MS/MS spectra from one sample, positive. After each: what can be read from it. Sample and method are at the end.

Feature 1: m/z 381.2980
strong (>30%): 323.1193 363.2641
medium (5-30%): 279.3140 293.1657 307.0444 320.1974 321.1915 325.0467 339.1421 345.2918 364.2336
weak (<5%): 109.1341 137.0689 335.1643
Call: Ion formula probably C21H42NaO4+. Another ion of the same compound would help confirm this. Some main peaks are unassigned, so the spectrum may be mixed. Eluted at 700 s.

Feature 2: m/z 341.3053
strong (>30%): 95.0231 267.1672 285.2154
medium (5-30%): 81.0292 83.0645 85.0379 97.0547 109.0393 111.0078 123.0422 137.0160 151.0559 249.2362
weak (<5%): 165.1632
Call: Ion formula probably C21H41O3+. This scan alone may not settle the call. Some main peaks are unassigned, so the spectrum may be mixed. Eluted at 702 s.

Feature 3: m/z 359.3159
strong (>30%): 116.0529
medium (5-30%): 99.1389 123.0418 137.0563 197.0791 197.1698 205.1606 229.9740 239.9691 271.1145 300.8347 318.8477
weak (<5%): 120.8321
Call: Ion formula C21H43O4+; adduct and structure open. This scan alone may not settle the call. Eluted at 702 s.

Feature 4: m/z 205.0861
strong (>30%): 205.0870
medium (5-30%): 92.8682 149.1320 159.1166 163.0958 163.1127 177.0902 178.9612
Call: Ion formula probably C12H13O3+. This scan alone may not settle the call. Eluted at 707 s.

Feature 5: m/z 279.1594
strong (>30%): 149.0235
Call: Tentatively Dibutyl phthalate, CCCCOC(=O)c1ccccc1C(=O)OCCCC or a related isomer (C16H22O4, [M+H]+). Eluted at 709 s.
Assigned peaks: m/z 149.0235 C8H5O3+
Ranked candidates for C16H22O4 [M+H]+: Dibutyl phthalate, CCCCOC(=O)c1ccccc1C(=O)OCCCC (0.52); Diisobutyl phthalate, CC(C)COC(=O)c1ccccc1C(=O)OCC(C)C (0.07); MEHP, CCCCC(CC)COC(=O)c1ccccc1C(=O)O (0.05); other (0.36)

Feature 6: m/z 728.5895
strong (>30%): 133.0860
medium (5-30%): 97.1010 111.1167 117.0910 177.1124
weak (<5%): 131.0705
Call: Tentatively CCCCCCCCCCCCCCCCCCOCCOCCOCCOCCOCCOCCOCCOCCOCCOCCO or a related isomer (C38H78O11, [M+NH4]+). Eluted at 724 s.
Assigned peaks: m/z 131.0705 C6H11O3+; m/z 117.0910 C6H13O2+; m/z 111.1167 C8H15+; m/z 97.1010 C7H13+
Ranked candidates for C38H78O11 [M+NH4]+: CCCCCCCCCCCCCCCCCCOCCOCCOCCOCCOCCOCCOCCOCCOCCOCCO (0.62); other (0.38)

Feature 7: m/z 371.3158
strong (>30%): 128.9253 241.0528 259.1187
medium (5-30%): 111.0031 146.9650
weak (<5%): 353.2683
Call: Ion formula C22H43O4+; adduct and structure open. This scan alone may not settle the call. Some main peaks are unassigned, so the spectrum may be mixed. Eluted at 730 s.

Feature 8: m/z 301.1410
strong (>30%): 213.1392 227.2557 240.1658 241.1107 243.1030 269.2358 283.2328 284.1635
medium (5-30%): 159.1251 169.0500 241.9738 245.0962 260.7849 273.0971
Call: Ion formula probably C16H22NaO4+. Some main peaks are unassigned, so the spectrum may be mixed. Eluted at 731 s.

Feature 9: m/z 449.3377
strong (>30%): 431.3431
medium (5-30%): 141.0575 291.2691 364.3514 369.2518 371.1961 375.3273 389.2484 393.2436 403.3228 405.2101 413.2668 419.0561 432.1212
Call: Ion formula probably C26H45N2O4+. This scan alone may not settle the call. Some main peaks are unassigned, so the spectrum may be mixed. Eluted at 737 s.

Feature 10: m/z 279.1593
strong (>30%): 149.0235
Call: Ion C16H23O4+, likely [M+H]+ of C16H22O4; structure open. Eluted at 745 s.
Assigned peaks: m/z 149.0235 C8H5O3+
Ranked candidates for C16H22O4 [M+H]+: Dibutyl phthalate, CCCCOC(=O)c1ccccc1C(=O)OCCCC (0.23); Diisobutyl phthalate, CC(C)COC(=O)c1ccccc1C(=O)OCC(C)C (0.08); Octyl hydrogen phthalate, CCCCCCCCOC(=O)c1ccccc1C(=O)O (0.06); other (0.63)

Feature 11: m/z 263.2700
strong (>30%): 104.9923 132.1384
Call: Ion formula probably C14H35N2O2+. This scan alone may not settle the call. Eluted at 747 s.
Assigned peaks: m/z 132.1384 C7H18NO+

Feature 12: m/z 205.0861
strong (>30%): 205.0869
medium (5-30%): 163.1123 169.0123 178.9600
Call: Ion formula probably C12H13O3+. This scan alone may not settle the call. Eluted at 751 s.

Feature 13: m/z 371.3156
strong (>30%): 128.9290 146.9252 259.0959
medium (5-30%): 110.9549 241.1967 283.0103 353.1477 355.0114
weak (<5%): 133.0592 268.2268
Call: Ion formula C22H43O4+; adduct and structure open. This scan alone may not settle the call. Some main peaks are unassigned, so the spectrum may be mixed. Eluted at 768 s.

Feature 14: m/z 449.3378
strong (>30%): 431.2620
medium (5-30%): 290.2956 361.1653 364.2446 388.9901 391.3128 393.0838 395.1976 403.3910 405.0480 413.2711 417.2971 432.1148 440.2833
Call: Ion formula probably C26H45N2O4+. This scan alone may not settle the call. Some main peaks are unassigned, so the spectrum may be mixed. Eluted at 769 s.

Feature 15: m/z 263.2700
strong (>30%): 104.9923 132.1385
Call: Ion formula probably C14H35N2O2+. This scan alone may not settle the call. Eluted at 771 s.
Assigned peaks: m/z 132.1385 C7H18NO+

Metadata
Organism: Homo sapiens
Mass spectrometer: LTQ Velos ETD
Study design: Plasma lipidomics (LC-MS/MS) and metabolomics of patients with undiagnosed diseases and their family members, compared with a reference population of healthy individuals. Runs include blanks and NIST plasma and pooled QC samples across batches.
Method: LC-MS/MS lipidomics, positive mode
Clinical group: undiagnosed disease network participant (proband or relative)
Material: blood plasma
Study: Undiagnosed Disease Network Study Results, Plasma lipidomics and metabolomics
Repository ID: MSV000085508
